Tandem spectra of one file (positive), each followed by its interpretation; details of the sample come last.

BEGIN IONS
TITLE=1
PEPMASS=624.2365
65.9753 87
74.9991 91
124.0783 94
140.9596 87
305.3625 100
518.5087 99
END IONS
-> Tentative composition C35H35ClN5O4+. Some main peaks are unassigned, so the spectrum may be mixed. tR 5 s. CE 23.

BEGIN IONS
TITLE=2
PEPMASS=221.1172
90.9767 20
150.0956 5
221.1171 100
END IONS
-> Tentative composition C13H17O3+. May be an in-source fragment. tR 7 s. CE 23.

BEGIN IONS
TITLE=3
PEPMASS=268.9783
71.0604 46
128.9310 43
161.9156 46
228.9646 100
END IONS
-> Reads as inorganic or metal-containing ion. tR 8 s. CE 23.

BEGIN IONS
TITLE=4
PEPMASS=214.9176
186.9227 49 C4HClNaO3S+ loss of CO
204.9333 27
214.9176 100 C5HClNaO4S+ (precursor)
END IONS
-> Tentative composition C5HClNaO4S+. This scan alone may not settle the call. tR 9 s. CE 23.

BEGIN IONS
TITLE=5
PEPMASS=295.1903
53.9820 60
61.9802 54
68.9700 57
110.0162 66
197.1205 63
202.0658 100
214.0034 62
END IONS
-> Tentative composition C17H27O4+. This scan alone may not settle the call. Some main peaks are unassigned, so the spectrum may be mixed. tR 11 s. CE 23.

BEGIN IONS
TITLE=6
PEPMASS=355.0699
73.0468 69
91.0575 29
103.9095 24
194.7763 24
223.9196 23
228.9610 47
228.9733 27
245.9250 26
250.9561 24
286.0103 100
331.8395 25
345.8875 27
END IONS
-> Reads as inorganic or metal-containing ion. tR 12 s. CE 23.

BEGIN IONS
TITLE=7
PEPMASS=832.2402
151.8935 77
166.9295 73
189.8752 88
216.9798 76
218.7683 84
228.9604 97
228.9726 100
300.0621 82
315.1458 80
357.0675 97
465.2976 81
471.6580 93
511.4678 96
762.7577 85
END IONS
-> Reads as siloxane background ion. This scan alone may not settle the call. tR 13 s. CE 23.

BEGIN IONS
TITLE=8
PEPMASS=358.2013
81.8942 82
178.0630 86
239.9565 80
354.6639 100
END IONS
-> Tentative composition C21H28NO4+. tR 14 s. CE 23.

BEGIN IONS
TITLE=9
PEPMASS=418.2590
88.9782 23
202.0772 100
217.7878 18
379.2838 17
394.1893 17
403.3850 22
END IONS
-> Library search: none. Candidate ion formulas, none certain: C24H36NO5+ (31% of fragment height). tR 16 s. CE 23.

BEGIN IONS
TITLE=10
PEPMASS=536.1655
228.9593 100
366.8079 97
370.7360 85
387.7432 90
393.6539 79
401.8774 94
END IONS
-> Reads as siloxane background ion. This scan alone may not settle the call. tR 17 s. CE 23.

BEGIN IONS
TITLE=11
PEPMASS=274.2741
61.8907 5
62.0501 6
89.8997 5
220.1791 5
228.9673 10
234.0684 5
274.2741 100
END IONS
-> Tentative composition C16H36NO2+. tR 18 s. CE 23.

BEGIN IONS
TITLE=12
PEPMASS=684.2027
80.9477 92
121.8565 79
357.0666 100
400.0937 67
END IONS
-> Reads as siloxane background ion. This scan alone may not settle the call. tR 18 s. CE 23.

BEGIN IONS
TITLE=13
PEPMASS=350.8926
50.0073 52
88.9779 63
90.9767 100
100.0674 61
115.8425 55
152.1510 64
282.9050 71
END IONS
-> Reads as inorganic or metal-containing ion. This scan alone may not settle the call. tR 19 s. CE 23.

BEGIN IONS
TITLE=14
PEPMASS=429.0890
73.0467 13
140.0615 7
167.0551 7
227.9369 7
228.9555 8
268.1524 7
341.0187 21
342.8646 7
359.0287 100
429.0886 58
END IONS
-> Reads as siloxane background ion. tR 20 s. CE 23.

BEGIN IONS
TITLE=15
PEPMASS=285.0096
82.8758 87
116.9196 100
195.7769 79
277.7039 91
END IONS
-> Reads as inorganic or metal-containing ion. The spectrum may be mixed. tR 20 s. CE 23.

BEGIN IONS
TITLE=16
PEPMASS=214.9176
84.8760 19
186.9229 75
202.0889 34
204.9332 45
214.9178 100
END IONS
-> Reads as inorganic or metal-containing ion. tR 20 s. CE 23.

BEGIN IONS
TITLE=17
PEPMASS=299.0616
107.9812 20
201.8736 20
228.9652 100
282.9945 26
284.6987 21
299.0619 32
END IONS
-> Reads as inorganic or metal-containing ion. tR 20 s. CE 23.

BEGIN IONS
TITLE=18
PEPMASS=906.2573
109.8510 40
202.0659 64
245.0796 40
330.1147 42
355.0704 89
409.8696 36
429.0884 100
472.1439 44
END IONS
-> Reads as siloxane background ion. This scan alone may not settle the call. tR 21 s. CE 23.

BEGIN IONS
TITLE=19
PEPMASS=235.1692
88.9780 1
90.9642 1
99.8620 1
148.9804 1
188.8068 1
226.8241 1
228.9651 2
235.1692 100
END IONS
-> Tentative composition C15H23O2+. This scan alone may not settle the call. tR 21 s. CE 23.

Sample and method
Organism: Homo sapiens
Acquired on: Thermo Orbitrap Exploris 240
Study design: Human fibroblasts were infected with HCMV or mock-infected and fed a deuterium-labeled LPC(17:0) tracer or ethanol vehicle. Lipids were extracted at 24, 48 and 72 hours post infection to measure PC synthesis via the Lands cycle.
This injection: material: cultured fibroblast cells; time: 72 hours post infection; treatment: mock infection; strain: HFF-hTERT fibroblasts; chromatography: Reversed phase; Phenomenex Kinetex C18 (100 x 2.1mm,2.6um)
Project: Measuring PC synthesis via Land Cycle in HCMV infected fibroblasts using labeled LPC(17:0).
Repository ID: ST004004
